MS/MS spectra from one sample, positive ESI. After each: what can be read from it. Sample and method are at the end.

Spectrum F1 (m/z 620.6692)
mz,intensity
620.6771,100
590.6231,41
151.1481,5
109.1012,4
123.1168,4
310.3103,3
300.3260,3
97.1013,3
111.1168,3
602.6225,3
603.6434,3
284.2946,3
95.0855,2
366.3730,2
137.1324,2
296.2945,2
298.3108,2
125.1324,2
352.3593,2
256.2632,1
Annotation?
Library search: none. Formula candidates: C42H86NO+ (score 0.77, explains 95%). Assuming C42H86NO+: fragment formulas: 603.6434 C42H83O+, 590.6231 C40H80NO+, 366.3730 C24H48NO+, 352.3593 C23H46NO+, 310.3103 C20H40NO+, 300.3260 C19H42NO+, 298.3108 C19H40NO+, 296.2945 C19H38NO+, 284.2946 C18H38NO+, 151.1481 C11H19+, 137.1324 C10H17+, 125.1324 C9H17+, 123.1168 C9H15+, 111.1168 C8H15+, 109.1012 C8H13+, 97.1013 C7H13+, 95.0855 C7H11+. tR 69.0 min.

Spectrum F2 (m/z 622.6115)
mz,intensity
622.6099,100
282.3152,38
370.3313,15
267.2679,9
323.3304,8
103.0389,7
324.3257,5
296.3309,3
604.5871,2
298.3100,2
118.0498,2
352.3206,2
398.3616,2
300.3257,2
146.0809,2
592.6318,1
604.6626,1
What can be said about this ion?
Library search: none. Formula candidates: C40H80NO3+ (score 0.54, explains 87%). Assuming C40H80NO3+: peaks explained: 398.3616 C24H48NO3+, 370.3313 C22H44NO3+, 352.3206 C22H42NO2+, 324.3257 C21H42NO+, 323.3304 C22H43O+, 300.3257 C19H42NO+, 298.3100 C19H40NO+, 296.3309 C20H42N+, 282.3152 C19H40N+, 267.2679 C18H35O+, 146.0809 C6H12NO3+, 118.0498 C4H8NO3+, 103.0389 C4H7O3+. tR 69.0 min.

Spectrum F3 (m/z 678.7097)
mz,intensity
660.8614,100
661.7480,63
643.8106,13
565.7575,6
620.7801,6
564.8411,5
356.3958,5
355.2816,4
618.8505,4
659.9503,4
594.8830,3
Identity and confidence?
Ion formula C45H92NO2+; adduct and structure open. This scan alone may not settle the call. tR 69.0 min.

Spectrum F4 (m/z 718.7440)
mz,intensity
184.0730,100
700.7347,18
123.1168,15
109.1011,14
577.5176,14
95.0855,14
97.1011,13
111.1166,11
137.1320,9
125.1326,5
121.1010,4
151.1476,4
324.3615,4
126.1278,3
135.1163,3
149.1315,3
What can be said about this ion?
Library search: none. No formula scored well. Neutral losses: H2O to 700.7347. Fragments with one fitting formula: 137.1320 C10H17+, 125.1326 C9H17+, 123.1168 C9H15+, 111.1166 C8H15+, 109.1011 C8H13+, 97.1011 C7H13+, 95.0855 C7H11+. tR 69.1 min.

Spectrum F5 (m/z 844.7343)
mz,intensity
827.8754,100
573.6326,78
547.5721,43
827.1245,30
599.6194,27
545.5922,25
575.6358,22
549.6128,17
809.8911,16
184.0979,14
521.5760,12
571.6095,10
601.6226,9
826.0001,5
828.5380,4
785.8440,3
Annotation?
Ion formula C53H98NO6+; adduct and structure open. This scan alone may not settle the call. tR 69.1 min.

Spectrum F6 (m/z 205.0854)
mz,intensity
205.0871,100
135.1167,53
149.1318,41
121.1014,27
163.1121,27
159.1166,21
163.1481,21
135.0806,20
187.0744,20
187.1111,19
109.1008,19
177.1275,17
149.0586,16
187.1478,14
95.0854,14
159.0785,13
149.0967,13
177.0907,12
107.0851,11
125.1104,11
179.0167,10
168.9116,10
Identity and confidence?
Tentative composition C12H13O3+. The call may need more than this one scan. tR 69.2 min.

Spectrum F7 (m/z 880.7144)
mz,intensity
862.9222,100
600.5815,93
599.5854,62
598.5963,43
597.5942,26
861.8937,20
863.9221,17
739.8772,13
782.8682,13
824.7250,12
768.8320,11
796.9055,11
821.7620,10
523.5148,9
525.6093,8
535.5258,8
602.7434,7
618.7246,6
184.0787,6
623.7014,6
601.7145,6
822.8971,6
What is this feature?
Tentative composition C52H99NO7P+. Confidence 0.58. tR 69.2 min.
Peaks:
  m/z 535.5258 C39H67+
  m/z 597.5942 C42H77O+
  m/z 598.5963 C41H76NO+
  m/z 824.7250 C50H99NO5P+

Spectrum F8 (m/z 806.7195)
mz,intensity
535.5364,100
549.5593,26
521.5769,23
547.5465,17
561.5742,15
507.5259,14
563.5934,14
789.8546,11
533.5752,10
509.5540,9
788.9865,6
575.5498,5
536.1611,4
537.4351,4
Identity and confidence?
Ion formula C50H96NO6+; adduct and structure open. This scan alone may not settle the call. tR 69.3 min.

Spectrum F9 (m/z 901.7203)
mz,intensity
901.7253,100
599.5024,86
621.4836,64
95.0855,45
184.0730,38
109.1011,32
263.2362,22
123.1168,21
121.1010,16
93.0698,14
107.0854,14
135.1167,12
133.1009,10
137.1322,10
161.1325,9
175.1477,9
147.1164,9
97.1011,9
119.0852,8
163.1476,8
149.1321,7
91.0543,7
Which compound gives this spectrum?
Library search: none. No formula scored well. Fragments with one fitting formula: 163.1476 C12H19+, 161.1325 C12H17+, 149.1321 C11H17+, 147.1164 C11H15+, 137.1322 C10H17+, 135.1167 C10H15+, 133.1009 C10H13+, 123.1168 C9H15+, 121.1010 C9H13+, 119.0852 C9H11+, 109.1011 C8H13+, 107.0854 C8H11+, 97.1011 C7H13+, 95.0855 C7H11+, 93.0698 C7H9+, 91.0543 C7H7+. tR 69.3 min.

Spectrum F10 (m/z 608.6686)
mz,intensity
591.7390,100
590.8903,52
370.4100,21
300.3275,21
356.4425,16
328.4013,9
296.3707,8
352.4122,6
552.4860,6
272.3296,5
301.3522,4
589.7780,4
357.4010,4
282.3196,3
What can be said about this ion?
Likely inorganic or metal-containing ion. This scan alone may not settle the call. Confidence 0.78. tR 69.4 min.

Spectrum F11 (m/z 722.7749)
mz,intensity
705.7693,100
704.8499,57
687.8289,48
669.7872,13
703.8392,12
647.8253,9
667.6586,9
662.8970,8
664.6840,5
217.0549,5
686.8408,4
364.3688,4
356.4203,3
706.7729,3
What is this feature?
Tentative composition C48H100NO2+. tR 69.5 min.

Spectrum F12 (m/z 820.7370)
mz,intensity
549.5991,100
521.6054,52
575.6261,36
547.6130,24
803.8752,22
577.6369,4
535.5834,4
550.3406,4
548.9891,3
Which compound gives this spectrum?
Tentative composition C51H98NO6+. tR 69.5 min.
Peaks:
  m/z 521.6054 C37H77+
  m/z 549.5991 C38H77O+

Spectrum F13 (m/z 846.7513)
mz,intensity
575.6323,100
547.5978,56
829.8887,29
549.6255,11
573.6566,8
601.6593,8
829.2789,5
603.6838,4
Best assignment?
Tentative composition C53H100NO6+. This scan alone may not settle the call. Confidence 0.70. tR 69.7 min.

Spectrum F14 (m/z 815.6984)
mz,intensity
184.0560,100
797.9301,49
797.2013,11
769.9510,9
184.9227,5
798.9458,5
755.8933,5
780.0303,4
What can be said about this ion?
Tentative composition C47H96N2O6P+. This scan alone may not settle the call. Some main peaks are unassigned, so the spectrum may be mixed. tR 69.7 min.

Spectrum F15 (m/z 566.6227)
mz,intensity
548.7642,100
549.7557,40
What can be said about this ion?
Ion formula C38H80NO+; adduct and structure open. This scan alone may not settle the call. tR 69.8 min.

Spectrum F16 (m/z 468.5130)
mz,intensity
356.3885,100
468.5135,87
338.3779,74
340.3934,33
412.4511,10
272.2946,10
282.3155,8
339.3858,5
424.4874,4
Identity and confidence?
Ion C31H66NO+, likely [M]+ of C31H66NO; structure open. Confidence 0.84. tR 69.8 min.
Peaks:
  m/z 272.2946 C17H38NO+
  m/z 282.3155 C19H40N+
  m/z 338.3779 C23H48N+
  m/z 340.3934 C23H50N+
  m/z 356.3885 C23H50NO+
  m/z 412.4511 C27H58NO+
  m/z 468.5135 C31H66NO+ precursor

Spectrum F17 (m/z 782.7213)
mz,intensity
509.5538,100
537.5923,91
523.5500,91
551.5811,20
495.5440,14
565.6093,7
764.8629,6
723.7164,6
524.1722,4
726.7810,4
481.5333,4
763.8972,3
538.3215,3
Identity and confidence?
Ion formula C48H96NO6+; adduct and structure open. This scan alone may not settle the call. tR 69.9 min.

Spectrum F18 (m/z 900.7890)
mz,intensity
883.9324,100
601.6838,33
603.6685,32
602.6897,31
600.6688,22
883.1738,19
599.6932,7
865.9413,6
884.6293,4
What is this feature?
Tentative composition C57H104NO6+. What was isolated is the M+2 isotope of that ion. tR 70.0 min.

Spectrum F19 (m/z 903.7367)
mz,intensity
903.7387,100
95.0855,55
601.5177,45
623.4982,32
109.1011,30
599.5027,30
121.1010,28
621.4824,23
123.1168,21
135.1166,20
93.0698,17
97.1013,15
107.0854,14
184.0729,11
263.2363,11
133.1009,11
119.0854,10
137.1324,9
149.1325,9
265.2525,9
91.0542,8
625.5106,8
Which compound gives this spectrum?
Ion C57H100NaO6+, likely [M+Na]+ of C57H100O6; structure open. Class: Glycerolipids. Confidence 0.92. tR 70.2 min.
Peaks:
  m/z 91.0542 C7H7+
  m/z 93.0698 C7H9+
  m/z 95.0855 C7H11+
  m/z 97.1013 C7H13+
  m/z 107.0854 C8H11+
  m/z 109.1011 C8H13+
  m/z 119.0854 C9H11+
  m/z 121.1010 C9H13+
  m/z 123.1168 C9H15+
  m/z 133.1009 C10H13+
  m/z 135.1166 C10H15+
  m/z 137.1324 C10H17+
  m/z 149.1325 C11H17+
  m/z 184.0729 C9H12O4+•
  m/z 265.2525 C18H33O+
  m/z 621.4824 C39H66NaO4+
  m/z 623.4982 C39H68NaO4+
  m/z 903.7387 C57H100NaO6+ precursor

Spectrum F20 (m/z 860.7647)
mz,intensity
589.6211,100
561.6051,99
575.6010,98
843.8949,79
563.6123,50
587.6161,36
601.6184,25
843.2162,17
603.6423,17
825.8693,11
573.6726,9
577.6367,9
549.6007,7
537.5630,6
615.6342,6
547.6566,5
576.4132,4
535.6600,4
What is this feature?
Ion formula C54H102NO6+; adduct and structure open. This scan alone may not settle the call. tR 70.2 min.

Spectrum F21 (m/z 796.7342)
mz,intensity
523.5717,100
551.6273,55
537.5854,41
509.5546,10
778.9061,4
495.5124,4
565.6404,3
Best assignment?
Tentative composition C49H98NO6+. This scan alone may not settle the call. Confidence 0.89. tR 70.2 min.
Peaks:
  m/z 495.5124 C33H67O2+

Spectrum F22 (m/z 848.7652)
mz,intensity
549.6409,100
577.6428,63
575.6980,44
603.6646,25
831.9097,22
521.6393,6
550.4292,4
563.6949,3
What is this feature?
Tentative composition C53H102NO6+. This scan alone may not settle the call. tR 70.3 min.

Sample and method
Species: Homo sapiens
MS platform: LTQ Orbitrap Velos
This injection: material: primary lung fibroblasts; time: 36 h; method: lipidomics LC-MS/MS, HSST3 column, positive mode; treatment: mock infection (control)
Project: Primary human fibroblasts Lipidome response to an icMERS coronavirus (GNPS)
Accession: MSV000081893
